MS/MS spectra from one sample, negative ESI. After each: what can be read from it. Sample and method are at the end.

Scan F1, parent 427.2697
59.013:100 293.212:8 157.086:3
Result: Ion formula probably C23H39O7-. Collision energy 27.5.

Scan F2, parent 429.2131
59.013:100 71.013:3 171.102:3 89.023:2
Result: Tentative formulas, best first: C22H29N4O5- (score 0.09, explains 89%). Collision energy 27.5.

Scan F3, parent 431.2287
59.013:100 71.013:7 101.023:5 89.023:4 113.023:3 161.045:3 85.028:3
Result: Tentative formulas, best first: C22H31N4O5- (score 0.14, explains 93%). Collision energy 27.5.

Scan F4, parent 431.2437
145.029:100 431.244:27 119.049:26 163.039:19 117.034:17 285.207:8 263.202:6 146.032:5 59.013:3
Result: Unknown. Collision energy 27.5.

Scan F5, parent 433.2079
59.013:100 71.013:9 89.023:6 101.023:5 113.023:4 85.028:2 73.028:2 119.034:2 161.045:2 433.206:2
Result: Ion formula C20H33O10-; adduct and structure open. Collision energy 27.5.

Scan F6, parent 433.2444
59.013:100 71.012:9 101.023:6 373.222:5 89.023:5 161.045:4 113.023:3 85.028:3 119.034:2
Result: Tentative formulas, best first: C22H33N4O5- (score 0.10, explains 89%). Collision energy 27.5.

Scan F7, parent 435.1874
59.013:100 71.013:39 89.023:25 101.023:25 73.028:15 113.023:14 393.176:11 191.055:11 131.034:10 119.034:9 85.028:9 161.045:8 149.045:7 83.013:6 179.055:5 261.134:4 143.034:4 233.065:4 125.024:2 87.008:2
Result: Tentative formulas, best first: C20H27N4O7- (score 0.10, explains 93%). Collision energy 27.5.

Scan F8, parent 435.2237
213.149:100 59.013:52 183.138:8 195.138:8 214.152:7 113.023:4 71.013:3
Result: Tentative formulas, best first: C21H31N4O6- (score 0.09, explains 93%). Collision energy 27.5.

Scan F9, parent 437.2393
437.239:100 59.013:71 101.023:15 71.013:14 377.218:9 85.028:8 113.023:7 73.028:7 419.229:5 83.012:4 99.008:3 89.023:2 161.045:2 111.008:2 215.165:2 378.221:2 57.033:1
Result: Tentative formulas, best first: C21H33N4O6- (score 0.09, explains 90%). Collision energy 27.5.

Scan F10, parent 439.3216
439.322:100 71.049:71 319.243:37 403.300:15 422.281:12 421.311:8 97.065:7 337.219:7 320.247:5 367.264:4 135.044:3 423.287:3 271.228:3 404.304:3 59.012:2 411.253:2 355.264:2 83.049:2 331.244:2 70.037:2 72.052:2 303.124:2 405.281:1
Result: Neutral losses: H2O to 421.311, 2 H2O to 403.300. Collision energy 27.5.

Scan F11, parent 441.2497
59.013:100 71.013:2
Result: Tentative formulas, best first: C24H33N4O4- (score 0.25, explains 92%). Collision energy 27.5.

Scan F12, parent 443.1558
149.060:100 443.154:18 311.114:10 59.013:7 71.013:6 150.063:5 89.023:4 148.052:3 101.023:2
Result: Ion formula probably C20H27O11-. The call may need more than this one scan. Collision energy 27.5.

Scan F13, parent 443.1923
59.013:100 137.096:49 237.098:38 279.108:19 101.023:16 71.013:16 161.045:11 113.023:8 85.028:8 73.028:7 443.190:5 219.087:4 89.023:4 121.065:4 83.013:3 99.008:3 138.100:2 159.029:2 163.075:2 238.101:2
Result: Ion C21H31O10-, likely [M-H]- of C21H32O10; structure open. Collision energy 27.5.

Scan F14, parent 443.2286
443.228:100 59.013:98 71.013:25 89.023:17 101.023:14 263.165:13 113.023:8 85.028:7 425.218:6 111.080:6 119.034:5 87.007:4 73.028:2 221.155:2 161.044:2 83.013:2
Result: Ion formula probably C22H35O9-. Collision energy 27.5.

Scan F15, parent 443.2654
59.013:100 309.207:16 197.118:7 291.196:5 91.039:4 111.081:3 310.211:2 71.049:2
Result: Tentative formulas, best first: C24H35N4O4- (score 0.49, explains 82%). Collision energy 27.5.

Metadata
Study organism: Catalpa ovata
MS platform: Q Exactive
Study: Reference metabolome of Catalpa ovata, several tissues, redundant spectra removed
